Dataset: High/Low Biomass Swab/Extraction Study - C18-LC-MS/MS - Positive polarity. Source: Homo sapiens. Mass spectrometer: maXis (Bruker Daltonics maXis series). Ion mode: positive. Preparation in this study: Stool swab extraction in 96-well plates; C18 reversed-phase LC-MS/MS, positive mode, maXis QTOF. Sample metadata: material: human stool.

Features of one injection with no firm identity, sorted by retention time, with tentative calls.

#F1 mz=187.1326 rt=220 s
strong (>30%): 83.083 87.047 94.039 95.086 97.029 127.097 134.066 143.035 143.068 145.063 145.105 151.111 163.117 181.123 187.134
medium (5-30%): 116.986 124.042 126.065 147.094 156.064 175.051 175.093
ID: Tentative composition C10H19O3+. This scan alone may not settle the call. Some main peaks are unassigned, so the spectrum may be mixed.

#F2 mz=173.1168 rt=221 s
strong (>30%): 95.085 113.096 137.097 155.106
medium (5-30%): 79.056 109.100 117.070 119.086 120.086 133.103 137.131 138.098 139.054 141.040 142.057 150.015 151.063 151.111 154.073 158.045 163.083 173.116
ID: Likely formula C9H16O3 ([M+H]+, ion C9H17O3+). (p = 0.88).
Peaks: 79.056: C6H7+ (loss of C3H10O3) | 95.085: C7H11+ (loss of C2H6O3) | 109.100: C8H13+ (loss of CH2O2 + H2O) | 113.096: C7H13O+ (loss of C2H4O2) | 119.086: C9H11+ (loss of 3 H2O) | 137.097: C9H13O+ (loss of 2 H2O) | 155.106: C9H15O2+ (loss of H2O) | 173.116: precursor

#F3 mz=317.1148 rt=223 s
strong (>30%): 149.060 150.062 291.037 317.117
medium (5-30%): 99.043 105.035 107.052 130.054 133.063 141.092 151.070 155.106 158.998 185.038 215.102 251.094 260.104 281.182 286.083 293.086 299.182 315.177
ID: Tentative composition C15H22ClO5+. This spectrum alone may not be enough to confirm it.

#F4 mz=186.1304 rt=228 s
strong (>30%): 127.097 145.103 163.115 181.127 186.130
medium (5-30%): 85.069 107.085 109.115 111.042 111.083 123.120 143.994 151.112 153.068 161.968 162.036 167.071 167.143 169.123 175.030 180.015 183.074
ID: No formula scored well. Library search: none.

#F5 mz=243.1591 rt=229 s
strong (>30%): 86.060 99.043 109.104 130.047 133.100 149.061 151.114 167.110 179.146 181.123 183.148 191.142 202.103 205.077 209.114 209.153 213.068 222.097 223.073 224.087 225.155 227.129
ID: Tentative composition C13H23O4+. Some main peaks are unassigned, so the spectrum may be mixed.

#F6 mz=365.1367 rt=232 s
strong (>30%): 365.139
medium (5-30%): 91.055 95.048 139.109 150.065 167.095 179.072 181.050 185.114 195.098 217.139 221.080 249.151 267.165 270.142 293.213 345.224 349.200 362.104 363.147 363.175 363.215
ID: Tentative composition C20H22NaO5+. Another ion of the same compound would help confirm this.

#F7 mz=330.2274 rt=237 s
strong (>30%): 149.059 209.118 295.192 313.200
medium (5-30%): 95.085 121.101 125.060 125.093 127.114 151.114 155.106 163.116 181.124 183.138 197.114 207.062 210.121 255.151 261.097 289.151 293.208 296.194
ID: Tentative composition C17H32NO5+. Some main peaks are unassigned, so the spectrum may be mixed.

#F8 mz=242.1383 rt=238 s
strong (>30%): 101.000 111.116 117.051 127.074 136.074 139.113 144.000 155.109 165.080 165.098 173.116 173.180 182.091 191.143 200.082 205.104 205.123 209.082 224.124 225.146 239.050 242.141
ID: The ion is C12H20NO4+. This scan alone may not settle the call. Some main peaks are unassigned, so the spectrum may be mixed.

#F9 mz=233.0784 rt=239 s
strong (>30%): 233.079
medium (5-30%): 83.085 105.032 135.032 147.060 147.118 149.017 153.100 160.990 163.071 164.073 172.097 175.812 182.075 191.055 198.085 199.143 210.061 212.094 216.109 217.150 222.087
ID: Tentative composition C11H14NaO4+. Another ion of the same compound would help confirm this.

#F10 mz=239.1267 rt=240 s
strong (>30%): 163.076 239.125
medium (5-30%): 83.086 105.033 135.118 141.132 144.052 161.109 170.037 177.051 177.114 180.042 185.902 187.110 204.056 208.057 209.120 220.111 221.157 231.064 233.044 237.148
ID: Likely formula C13H18O4 ([M+H]+, ion C13H19O4+). Class: Benzene and substituted derivatives. This scan alone may not settle the call. (p = 0.93).
Peaks: 83.086: C6H11+ | 105.033: C7H5O+ | 135.118: C10H15+ | 163.076: C10H11O2+ (loss of C3H8O2)
Candidates for C13H18O4 [M+H]+, with the chance of each: 1-(2-hydroxypropoxy)propan-2-yl benzoate, CC(O)COCC(C)OC(=O)c1ccccc1 (30%) | 3-(3-hydroxypropoxy)propyl benzoate, O=C(OCCCOCCCO)c1ccccc1 (11%) | 2-(2-hydroxypropoxy)propyl benzoate, CC(O)COC(C)COC(=O)c1ccccc1 (5%) | 1-(1-hydroxypropan-2-yloxy)propan-2-yl benzoate, CC(CO)OCC(C)OC(=O)c1ccccc1 (5%) | 2-(1-hydroxypropan-2-yloxy)propyl benzoate, CC(CO)OC(C)COC(=O)c1ccccc1 (3%) | something else (46%)

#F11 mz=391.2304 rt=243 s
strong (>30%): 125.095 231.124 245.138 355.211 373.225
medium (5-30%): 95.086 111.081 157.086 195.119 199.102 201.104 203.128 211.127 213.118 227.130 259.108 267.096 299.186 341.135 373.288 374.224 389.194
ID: Tentative composition C19H35O8+.
Peaks: 95.086: C7H11+ | 111.081: C7H11O+ | 125.095: C8H13O+ | 157.086: C8H13O3+ | 195.119: C15H15+ | 203.128: C10H19O4+ | 231.124: C11H19O5+ | 245.138: C12H21O5+ | 299.186: C16H27O5+ (loss of C3H8O3) | 355.211: C19H31O6+ (loss of 2 H2O) | 373.225: C19H33O7+ (loss of H2O)

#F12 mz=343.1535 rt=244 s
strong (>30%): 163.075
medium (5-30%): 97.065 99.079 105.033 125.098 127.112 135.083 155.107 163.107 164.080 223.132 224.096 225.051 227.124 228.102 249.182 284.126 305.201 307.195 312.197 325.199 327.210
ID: Likely Di(propylene glycol) dibenzoate, CC(COCC(C)OC(=O)c1ccccc1)OC(=O)c1ccccc1 or a close isomer (C20H22O5, [M+H]+). (p = 0.74).
Peaks: 97.065: C6H9O+ | 105.033: C7H5O+ | 125.098: C8H13O+ | 127.112: C8H15O+ | 155.107: C9H15O2+ | 163.075: C10H11O2+ | 223.132: C13H19O3+
Candidates for C20H22O5 [M+H]+, with the chance of each: Di(propylene glycol) dibenzoate, CC(COCC(C)OC(=O)c1ccccc1)OC(=O)c1ccccc1 (43%) | 3-(3-benzoyloxypropoxy)propyl benzoate, O=C(OCCCOCCCOC(=O)c1ccccc1)c1ccccc1 (6%) | 2-(2-benzoyloxypropoxy)propyl benzoate, CC(COC(=O)c1ccccc1)OCC(C)OC(=O)c1ccccc1 (6%) | something else (45%)

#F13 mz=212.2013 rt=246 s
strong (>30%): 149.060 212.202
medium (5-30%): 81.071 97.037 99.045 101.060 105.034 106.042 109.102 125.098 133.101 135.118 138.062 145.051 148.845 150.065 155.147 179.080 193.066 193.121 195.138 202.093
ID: Tentative composition C13H26NO+. Some main peaks are unassigned, so the spectrum may be mixed.

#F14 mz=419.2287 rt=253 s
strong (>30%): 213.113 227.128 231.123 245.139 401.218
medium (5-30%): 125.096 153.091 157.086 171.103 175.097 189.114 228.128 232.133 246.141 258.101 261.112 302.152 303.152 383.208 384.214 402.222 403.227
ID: Tentative composition C20H35O9+.
Peaks: 125.096: C8H13O+ | 153.091: C9H13O2+ | 157.086: C8H13O3+ | 171.103: C9H15O3+ | 175.097: C8H15O4+ | 213.113: C11H17O4+ | 227.128: C12H19O4+ | 231.123: C11H19O5+ | 245.139: C12H21O5+ | 383.208: C20H31O7+ (loss of 2 H2O) | 401.218: C20H33O8+ (loss of H2O)

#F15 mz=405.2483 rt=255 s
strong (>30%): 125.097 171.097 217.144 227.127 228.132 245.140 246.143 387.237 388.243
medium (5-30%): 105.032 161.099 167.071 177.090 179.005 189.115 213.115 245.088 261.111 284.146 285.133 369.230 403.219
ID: Tentative composition C20H37O8+.
Peaks: 105.032: C7H5O+ | 125.097: C8H13O+ | 167.071: C9H11O3+ | 177.090: C11H13O2+ | 217.144: C11H21O4+ | 227.127: C12H19O4+ | 245.140: C12H21O5+ | 369.230: C20H33O6+ (loss of 2 H2O) | 387.237: C20H35O7+ (loss of H2O)

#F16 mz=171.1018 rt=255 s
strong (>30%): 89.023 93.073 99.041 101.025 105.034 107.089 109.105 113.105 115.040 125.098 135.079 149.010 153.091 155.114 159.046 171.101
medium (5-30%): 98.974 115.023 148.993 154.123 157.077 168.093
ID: Likely formula C9H14O3 ([M+H]+, ion C9H15O3+). Some main peaks are unassigned, so the spectrum may be mixed.

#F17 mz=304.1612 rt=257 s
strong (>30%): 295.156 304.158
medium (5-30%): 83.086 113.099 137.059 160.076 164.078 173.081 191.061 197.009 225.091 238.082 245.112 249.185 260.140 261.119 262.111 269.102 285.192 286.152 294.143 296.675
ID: Losses from the precursor: H2O to 286.152. Fragments with one fitting formula: 83.086 C6H11+. No formula scored well. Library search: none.

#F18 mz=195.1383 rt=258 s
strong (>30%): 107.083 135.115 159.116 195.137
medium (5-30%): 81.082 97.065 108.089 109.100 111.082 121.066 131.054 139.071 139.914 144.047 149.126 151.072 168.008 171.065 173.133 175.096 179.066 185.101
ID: Tentative composition C12H19O2+. Some main peaks are unassigned, so the spectrum may be mixed.

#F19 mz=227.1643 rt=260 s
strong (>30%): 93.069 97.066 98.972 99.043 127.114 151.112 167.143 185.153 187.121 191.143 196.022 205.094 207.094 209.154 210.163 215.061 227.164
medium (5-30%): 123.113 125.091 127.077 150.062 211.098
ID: The ion is C13H23O3+. Some main peaks are unassigned, so the spectrum may be mixed.

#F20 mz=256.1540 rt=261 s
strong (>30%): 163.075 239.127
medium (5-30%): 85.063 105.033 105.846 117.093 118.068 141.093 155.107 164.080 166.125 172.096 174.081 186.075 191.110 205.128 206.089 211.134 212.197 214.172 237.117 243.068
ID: Tentative composition C13H22NO4+. (p = 0.78).
Peaks: 105.033: C7H5O+ | 155.107: C9H15O2+ | 163.075: C10H11O2+ (loss of C3H11NO2) | 172.096: C8H14NO3+ (loss of C5H8O) | 186.075: C8H12NO4+ (loss of C5H10) | 211.134: C12H19O3+ (loss of CH3NO) | 239.127: C13H19O4+ (loss of NH3)

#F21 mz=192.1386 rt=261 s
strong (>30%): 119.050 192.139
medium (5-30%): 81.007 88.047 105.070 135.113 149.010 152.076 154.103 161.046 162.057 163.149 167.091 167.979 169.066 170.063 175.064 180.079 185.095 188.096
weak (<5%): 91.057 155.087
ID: Tentative composition C12H18NO+.

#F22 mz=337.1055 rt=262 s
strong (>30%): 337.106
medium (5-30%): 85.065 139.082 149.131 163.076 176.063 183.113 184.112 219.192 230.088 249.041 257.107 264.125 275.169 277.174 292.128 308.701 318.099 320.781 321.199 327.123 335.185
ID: Tentative composition C18H18NaO5+. Another ion of the same compound would help confirm this.
